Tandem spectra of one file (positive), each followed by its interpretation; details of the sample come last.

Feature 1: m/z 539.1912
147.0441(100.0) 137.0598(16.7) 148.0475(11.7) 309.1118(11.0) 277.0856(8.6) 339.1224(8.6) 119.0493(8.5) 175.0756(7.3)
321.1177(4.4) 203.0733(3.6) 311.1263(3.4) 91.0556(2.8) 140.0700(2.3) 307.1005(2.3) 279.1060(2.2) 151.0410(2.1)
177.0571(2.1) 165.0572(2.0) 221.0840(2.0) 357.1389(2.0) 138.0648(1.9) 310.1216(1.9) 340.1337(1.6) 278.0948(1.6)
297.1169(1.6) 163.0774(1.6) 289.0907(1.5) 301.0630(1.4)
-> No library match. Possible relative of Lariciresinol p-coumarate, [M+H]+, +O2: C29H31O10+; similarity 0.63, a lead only. Formula: undetermined. Elutes at 3.7 min.

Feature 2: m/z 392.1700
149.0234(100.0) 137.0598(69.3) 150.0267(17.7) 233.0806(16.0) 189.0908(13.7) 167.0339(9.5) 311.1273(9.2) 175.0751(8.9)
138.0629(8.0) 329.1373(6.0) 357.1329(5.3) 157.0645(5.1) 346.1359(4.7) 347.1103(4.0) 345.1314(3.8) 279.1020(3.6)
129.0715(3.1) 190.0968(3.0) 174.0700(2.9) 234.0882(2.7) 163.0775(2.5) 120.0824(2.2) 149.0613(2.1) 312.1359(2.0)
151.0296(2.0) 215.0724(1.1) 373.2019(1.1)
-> [M+NH4]+ of C20H22O7; probably Nortrachelogenin, COc1cc(CC2COC(=O)C2(O)Cc2ccc(O)c(OC)c2)ccc1O or a near isomer. Likely class: Furanoid lignans. Estimated probability 0.90. Elutes at 3.2 min.
Ranked candidates for C20H22O7 [M+NH4]+: 12% Nortrachelogenin, COc1cc(CC2COC(=O)C2(O)Cc2ccc(O)c(OC)c2)ccc1O; 5% Hydroxymatairesinol, COc1cc(CC2C(=O)OCC2C(O)c2ccc(O)c(OC)c2)ccc1O; 4% COc1ccc(CC2COC(=O)C2(O)Cc2ccc(O)c(OC)c2)cc1O (in silico); 79% none of these

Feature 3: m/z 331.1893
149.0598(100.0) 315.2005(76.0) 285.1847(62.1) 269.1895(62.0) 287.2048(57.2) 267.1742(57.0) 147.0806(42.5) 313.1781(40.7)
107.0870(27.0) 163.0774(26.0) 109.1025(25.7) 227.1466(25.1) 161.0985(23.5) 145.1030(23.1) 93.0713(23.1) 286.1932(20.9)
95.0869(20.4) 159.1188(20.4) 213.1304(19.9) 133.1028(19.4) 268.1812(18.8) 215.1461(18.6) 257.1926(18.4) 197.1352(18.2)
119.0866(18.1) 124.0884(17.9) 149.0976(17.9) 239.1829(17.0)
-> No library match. Formula: undetermined. Neutral losses: H2O to 313.1781, CH2O2 to 285.1847, CH2O2 + H2O to 267.1742. Fragments with one fitting formula: 119.0866 C9H11+, 109.1025 C8H13+. Elutes at 3.3 min.

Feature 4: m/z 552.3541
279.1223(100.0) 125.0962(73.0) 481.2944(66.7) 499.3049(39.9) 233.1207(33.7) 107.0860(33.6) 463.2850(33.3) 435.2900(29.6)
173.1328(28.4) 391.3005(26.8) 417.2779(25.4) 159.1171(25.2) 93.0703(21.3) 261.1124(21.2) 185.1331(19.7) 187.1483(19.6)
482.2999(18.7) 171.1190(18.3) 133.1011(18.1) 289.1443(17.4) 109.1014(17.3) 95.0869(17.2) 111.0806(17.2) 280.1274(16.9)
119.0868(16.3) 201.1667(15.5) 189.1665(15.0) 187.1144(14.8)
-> Tentative composition C30H50NO8+. Another ion of the same compound would help confirm this. Estimated probability 0.85. Elutes at 3.3 min.

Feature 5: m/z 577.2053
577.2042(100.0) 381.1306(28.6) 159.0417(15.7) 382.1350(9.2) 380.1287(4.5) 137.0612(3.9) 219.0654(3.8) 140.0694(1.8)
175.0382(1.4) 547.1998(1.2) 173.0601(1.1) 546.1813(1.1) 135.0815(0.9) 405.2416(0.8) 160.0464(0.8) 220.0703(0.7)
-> C30H34NaO10+; most likely C30H34O10 as [M+Na]+. No structure assigned. Another ion of the same compound would help confirm this. Estimated probability 0.74. Elutes at 3.4 min.

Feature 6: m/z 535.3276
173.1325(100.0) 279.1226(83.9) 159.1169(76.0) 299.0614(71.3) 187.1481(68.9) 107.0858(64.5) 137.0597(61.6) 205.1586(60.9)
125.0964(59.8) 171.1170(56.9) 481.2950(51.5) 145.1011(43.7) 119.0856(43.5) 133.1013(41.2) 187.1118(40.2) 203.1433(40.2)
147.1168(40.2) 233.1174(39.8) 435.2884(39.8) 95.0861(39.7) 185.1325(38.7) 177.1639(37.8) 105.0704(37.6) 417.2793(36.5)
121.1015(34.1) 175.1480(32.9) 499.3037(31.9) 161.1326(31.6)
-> C30H47O8+; most likely C30H46O8 as [M+H]+. No structure assigned. Estimated probability 0.77. Elutes at 3.5 min.

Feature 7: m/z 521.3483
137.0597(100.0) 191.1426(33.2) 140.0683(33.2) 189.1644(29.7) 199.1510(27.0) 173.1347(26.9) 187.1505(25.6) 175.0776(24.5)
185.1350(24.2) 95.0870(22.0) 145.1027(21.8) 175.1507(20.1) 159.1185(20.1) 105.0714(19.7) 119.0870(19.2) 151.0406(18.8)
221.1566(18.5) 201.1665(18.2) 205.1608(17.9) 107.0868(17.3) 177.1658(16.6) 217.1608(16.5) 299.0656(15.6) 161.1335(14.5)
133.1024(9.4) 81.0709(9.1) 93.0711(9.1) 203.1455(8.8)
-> Tentative composition C30H49O7+. Another ion of the same compound would help confirm this. Much of the strong signal is not assigned to this ion. Elutes at 3.4 min.

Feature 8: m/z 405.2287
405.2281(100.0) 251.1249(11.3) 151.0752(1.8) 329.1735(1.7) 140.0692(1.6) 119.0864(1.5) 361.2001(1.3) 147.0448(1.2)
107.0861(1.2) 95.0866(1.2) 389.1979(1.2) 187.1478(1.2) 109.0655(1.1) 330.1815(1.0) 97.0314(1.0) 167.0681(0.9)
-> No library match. Formula: undetermined. Fragments with one fitting formula: 119.0864 C9H11+, 109.0655 C7H9O+, 107.0861 C8H11+, 95.0866 C7H11+. Elutes at 3.3 min.

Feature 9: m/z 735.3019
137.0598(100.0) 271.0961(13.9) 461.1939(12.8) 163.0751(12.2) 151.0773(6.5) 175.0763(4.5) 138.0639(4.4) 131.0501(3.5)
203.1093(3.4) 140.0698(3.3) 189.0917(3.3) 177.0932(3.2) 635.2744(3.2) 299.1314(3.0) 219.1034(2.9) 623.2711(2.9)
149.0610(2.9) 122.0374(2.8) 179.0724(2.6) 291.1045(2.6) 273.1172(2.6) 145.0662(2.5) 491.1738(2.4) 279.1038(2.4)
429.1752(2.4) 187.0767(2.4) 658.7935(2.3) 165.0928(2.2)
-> C40H47O13+; most likely C40H46O13 as [M+H]+. No structure assigned. Estimated probability 0.81. Elutes at 3.6 min.

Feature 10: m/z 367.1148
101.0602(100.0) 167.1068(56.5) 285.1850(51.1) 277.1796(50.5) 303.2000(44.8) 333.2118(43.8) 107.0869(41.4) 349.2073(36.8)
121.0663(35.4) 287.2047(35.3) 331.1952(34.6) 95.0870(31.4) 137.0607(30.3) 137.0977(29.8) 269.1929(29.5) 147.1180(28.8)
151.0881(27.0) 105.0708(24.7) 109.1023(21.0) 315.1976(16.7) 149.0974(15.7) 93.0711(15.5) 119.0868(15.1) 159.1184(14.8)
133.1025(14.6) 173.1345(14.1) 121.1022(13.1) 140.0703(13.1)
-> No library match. Formula: undetermined. Fragments with one fitting formula: 149.0974 C10H13O+, 147.1180 C11H15+, 119.0868 C9H11+, 109.1023 C8H13+, 105.0708 C8H9+, 93.0711 C7H9+. Elutes at 3.5 min.

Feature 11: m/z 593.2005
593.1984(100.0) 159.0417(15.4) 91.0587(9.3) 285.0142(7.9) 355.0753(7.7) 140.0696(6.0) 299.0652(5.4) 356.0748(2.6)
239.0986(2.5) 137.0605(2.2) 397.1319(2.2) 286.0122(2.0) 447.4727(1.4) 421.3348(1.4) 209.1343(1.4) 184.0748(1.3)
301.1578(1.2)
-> Tentative composition C30H34NaO11+. Another ion of the same compound would help confirm this. Elutes at 3.2 min.

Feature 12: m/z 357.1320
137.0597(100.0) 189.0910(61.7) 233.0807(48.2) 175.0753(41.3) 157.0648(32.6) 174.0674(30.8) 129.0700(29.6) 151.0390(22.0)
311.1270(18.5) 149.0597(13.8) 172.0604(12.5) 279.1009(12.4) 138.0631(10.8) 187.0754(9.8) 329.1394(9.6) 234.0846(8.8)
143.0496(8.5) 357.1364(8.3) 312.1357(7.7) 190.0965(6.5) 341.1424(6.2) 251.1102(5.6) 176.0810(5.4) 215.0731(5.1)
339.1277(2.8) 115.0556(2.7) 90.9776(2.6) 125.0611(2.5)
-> C20H21O6+; most likely C20H20O6 as [M+H]+. No structure assigned. Estimated probability 0.88. Elutes at 3.2 min.
Ranked candidates: 45% Conidendrin, COc1cc(C2c3cc(O)c(OC)cc3CC3C(=O)OCC32)ccc1O as [M+H]+; 26% Nortrachelogenin, COc1cc(CC2COC(=O)C2(O)Cc2ccc(O)c(OC)c2)ccc1O as [M+H-H2O]+; 8% 3,4-bis[(4-hydroxy-3-methoxyphenyl)methyl]-2H-furan-5-one, COc1cc(CC2=C(Cc3ccc(O)c(OC)c3)C(=O)OC2)ccc1O as [M+H]+; 21% none of these

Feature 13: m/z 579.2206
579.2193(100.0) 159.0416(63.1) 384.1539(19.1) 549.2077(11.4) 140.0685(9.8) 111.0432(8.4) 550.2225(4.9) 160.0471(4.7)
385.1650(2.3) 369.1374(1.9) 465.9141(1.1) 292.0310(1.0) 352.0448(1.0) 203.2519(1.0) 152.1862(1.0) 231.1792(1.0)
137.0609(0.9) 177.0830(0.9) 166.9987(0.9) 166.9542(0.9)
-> C30H36NaO10+; most likely C30H36O10 as [M+Na]+. No structure assigned. Another ion of the same compound would help confirm this. Estimated probability 0.81. Elutes at 3.2 min.

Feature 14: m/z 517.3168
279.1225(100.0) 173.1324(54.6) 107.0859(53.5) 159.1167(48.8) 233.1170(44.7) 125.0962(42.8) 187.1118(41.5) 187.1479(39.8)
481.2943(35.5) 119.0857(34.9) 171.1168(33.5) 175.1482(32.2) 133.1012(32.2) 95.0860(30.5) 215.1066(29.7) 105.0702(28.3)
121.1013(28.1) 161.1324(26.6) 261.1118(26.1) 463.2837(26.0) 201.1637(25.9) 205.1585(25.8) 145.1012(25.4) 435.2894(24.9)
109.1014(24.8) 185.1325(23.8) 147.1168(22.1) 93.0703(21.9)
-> C30H45O7+; most likely C30H44O7 as [M+H]+. No structure assigned. Estimated probability 0.78. Elutes at 3.5 min.

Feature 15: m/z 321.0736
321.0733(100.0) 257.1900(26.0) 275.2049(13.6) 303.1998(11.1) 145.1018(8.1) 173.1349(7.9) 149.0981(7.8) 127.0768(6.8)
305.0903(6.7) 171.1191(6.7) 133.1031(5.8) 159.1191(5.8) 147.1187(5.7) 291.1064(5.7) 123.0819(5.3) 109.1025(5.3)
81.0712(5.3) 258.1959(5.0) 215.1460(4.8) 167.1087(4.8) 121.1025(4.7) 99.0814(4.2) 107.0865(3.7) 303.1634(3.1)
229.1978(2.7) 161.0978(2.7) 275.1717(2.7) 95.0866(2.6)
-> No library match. Formula: undetermined. Fragments with one fitting formula: 107.0865 C8H11+, 99.0814 C6H11O+, 95.0866 C7H11+. Elutes at 3.6 min.

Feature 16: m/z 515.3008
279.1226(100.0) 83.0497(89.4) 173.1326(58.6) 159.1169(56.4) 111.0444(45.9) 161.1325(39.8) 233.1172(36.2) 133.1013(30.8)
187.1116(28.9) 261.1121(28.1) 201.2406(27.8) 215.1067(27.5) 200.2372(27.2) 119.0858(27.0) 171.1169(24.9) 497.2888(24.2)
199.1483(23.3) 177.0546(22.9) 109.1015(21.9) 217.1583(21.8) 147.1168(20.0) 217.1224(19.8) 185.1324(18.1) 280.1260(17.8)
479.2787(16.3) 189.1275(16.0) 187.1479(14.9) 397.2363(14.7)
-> Tentative composition C30H43O7+. Estimated probability 0.83. Elutes at 3.7 min.

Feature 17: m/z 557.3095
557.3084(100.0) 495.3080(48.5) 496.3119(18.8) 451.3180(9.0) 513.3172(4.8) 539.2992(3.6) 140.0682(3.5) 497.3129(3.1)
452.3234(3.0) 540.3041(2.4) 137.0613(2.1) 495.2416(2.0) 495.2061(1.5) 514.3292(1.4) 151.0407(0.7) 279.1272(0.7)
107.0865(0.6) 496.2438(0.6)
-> C30H46NaO8+; most likely C30H46O8 as [M+Na]+. No structure assigned. Estimated probability 0.88. Elutes at 3.4 min.

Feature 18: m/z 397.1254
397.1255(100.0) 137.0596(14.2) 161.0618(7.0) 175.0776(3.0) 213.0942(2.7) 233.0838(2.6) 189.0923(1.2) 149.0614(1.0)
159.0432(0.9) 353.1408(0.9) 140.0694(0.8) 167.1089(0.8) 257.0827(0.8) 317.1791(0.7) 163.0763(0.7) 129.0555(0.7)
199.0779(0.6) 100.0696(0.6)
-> Ion formula C20H22NaO7+; adduct and structure open. Another ion of the same compound would help confirm this. Elutes at 3.1 min.

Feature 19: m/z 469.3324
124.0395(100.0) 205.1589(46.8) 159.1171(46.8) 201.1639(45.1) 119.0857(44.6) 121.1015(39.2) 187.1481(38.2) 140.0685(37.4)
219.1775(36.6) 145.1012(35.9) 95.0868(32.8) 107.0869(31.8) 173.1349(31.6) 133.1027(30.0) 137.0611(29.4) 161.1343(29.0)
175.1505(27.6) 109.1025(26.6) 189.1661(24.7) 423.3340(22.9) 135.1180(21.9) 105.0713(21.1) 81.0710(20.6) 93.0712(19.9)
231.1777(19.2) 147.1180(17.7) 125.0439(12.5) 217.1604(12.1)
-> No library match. Formula: undetermined. Fragments with one fitting formula: 159.1171 C12H15+, 145.1012 C11H13+, 135.1180 C10H15+, 119.0857 C9H11+, 109.1025 C8H13+, 95.0868 C7H11+, 93.0712 C7H9+, 81.0710 C6H9+. Elutes at 3.4 min.

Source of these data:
Organism listed for the study: Homo sapiens
Mass spectrometer: Q Exactive
Preparation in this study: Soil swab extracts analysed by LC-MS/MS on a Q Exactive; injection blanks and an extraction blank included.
Health: pre rupture
Time: 0 days since placement
Material: soil beneath corpse left hip
Treatment: corpse decomposition
Setting: pine forest
Project: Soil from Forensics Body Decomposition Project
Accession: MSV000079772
